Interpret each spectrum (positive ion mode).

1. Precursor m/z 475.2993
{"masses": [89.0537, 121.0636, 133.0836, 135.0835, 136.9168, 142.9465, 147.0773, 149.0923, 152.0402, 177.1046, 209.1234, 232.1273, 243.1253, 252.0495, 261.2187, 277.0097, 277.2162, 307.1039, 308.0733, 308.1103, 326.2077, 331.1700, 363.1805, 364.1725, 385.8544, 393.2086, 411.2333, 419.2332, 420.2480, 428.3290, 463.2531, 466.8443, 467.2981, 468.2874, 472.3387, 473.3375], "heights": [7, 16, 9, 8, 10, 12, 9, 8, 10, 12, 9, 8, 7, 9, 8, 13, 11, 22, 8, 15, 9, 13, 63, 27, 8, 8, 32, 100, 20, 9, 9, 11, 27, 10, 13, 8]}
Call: The ion is C28H44O4P+. A better scan would help confirm this. Much of the strong signal is not assigned to this ion. RT 561 s.

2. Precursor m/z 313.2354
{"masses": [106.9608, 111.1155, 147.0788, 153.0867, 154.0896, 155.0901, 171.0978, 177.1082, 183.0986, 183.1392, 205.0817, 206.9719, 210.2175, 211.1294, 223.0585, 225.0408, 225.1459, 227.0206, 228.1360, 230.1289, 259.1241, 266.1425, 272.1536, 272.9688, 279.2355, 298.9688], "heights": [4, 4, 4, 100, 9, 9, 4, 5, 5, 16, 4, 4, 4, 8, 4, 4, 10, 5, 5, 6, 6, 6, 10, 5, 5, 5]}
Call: Tentatively Luperox 101, CC(C)(C)OOC(C)(C)CCC(C)(C)OOC(C)(C)C (C16H34O4, [M+Na]+). Another ion of the same compound would help confirm this. Confidence 0.61. RT 472 s.
Fragment ions: 111.1155: C8H15+; 153.0867: C7H14NaO2+; 171.0978: C7H16NaO3+; 183.0986: C8H16NaO3+; 211.1294: C10H20NaO3+; 225.1459: C11H22NaO3+ (loss of C5H12O)

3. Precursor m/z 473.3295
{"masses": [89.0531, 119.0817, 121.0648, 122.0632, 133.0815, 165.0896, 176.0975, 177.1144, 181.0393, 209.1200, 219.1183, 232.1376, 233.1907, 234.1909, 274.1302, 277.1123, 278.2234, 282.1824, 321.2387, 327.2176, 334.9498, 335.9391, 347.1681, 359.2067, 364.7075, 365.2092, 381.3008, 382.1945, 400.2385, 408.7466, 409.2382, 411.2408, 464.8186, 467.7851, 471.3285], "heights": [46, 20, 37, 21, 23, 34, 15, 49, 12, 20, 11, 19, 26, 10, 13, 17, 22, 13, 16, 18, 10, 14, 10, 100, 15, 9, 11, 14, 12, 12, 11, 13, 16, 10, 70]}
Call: Ion formula probably C26H47O7+. The selected precursor is its M+2 isotope peak. RT 625 s.

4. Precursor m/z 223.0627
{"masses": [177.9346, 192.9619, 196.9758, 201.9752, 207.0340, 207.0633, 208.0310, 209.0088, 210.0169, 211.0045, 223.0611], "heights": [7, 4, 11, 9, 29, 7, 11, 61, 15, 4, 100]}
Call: Likely siloxane background ion. Confidence 0.95. RT 549 s.

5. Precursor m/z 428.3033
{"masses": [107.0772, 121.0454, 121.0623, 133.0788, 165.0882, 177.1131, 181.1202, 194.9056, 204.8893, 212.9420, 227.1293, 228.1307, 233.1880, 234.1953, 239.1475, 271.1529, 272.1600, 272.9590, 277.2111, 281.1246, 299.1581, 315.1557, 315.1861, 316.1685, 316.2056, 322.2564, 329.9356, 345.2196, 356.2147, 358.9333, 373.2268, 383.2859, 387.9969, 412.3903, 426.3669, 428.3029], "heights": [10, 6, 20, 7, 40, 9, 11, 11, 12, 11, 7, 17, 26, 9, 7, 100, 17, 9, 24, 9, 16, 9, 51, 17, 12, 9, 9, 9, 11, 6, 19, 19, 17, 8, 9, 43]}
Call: The ion is C23H42NO6+. A better scan would help confirm this. Much of the strong signal is not assigned to this ion. RT 510 s.

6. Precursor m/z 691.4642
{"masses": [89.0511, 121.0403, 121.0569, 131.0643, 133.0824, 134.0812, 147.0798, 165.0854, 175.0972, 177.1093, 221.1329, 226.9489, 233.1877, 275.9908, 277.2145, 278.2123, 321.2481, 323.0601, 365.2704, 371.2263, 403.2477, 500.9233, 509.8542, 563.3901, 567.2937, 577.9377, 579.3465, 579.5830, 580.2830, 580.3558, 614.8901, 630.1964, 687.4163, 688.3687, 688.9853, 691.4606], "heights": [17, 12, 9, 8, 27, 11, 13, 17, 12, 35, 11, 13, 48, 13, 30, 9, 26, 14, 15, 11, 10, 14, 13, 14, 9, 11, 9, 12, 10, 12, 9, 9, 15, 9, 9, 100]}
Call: Ion formula probably C36H67O12+. A better scan would help confirm this. RT 570 s.

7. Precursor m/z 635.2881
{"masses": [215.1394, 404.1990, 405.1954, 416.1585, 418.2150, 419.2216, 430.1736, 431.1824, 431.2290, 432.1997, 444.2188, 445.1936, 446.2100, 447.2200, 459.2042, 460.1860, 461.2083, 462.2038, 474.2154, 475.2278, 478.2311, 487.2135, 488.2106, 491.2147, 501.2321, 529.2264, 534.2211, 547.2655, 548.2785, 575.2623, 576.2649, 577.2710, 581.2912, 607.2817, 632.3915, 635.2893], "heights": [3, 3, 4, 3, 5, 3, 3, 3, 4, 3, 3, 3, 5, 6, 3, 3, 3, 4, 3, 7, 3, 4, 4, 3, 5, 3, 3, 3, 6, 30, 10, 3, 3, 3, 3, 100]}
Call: Losses from the precursor: C2H4O2 to 575.2623. RT 630 s.

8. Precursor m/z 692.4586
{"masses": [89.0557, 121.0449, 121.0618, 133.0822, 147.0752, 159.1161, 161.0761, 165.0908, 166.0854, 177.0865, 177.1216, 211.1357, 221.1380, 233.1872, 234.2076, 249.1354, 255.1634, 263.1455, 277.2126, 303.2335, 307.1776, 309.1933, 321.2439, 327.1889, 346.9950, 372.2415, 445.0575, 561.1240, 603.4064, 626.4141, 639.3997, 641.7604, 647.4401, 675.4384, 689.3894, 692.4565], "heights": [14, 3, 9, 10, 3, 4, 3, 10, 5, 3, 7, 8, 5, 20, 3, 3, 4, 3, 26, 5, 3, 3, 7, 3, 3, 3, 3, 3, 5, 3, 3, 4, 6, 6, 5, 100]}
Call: Ion formula probably C36H67O12+. The selected precursor is its M+1 isotope peak. RT 495 s.

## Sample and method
Organism: Citrus sinensis
Instrument: maXis 4G
This injection: extract: ethanol (100%); material: leaf
Data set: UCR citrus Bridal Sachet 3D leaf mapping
Tags: citrus, orange, HLB, greening, leaf
